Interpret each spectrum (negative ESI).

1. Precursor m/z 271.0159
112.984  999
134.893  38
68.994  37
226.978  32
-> Reads as inorganic or metal-containing ion. (p = 0.80). Elutes at 27.1 min. CE 21.5.

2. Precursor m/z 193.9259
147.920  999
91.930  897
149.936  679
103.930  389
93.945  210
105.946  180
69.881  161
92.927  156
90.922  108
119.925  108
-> Reads as inorganic or metal-containing ion. (p = 0.80). Elutes at 27.1 min. CE 21.5.

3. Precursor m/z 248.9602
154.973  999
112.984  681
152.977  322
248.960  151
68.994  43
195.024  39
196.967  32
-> Reads as inorganic or metal-containing ion. (p = 0.80). Elutes at 27.1 min. CE 21.5.

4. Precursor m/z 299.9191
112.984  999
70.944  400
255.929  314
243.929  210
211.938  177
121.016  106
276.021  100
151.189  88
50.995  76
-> Reads as inorganic or metal-containing ion. (p = 0.80). Elutes at 27.1 min. CE 21.5.

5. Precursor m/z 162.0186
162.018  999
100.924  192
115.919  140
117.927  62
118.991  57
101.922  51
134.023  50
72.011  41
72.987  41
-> Reads as inorganic or metal-containing ion. (p = 0.80). Elutes at 27.1 min. CE 21.5.

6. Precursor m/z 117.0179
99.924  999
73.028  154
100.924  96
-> Reads as inorganic or metal-containing ion. (p = 0.80) The spectrum may be mixed. Elutes at 27.1 min. CE 21.5.

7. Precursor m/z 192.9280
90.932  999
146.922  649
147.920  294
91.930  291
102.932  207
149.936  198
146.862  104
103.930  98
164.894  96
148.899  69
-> Reads as inorganic or metal-containing ion. (p = 0.80). Elutes at 27.1 min. CE 21.5.

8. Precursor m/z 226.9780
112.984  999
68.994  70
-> Reads as inorganic or metal-containing ion. A better scan would help confirm this. (p = 0.78). Elutes at 27.1 min. CE 21.5.

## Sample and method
Organism: Solanum lycopersicum
Instrument: Thermo Q Exactive Plus Orbitrap
Sample: extract: isopropanol/chloroform/methanol lipid extraction; material: roots; method: C30 reversed phase, negative mode; strain: Moneymaker; treatment: hypoxia (48 h waterlogging); chromatography: Reversed phase; Thermo Accucore C30 (150 x 2.1mm,2.6um)
Title: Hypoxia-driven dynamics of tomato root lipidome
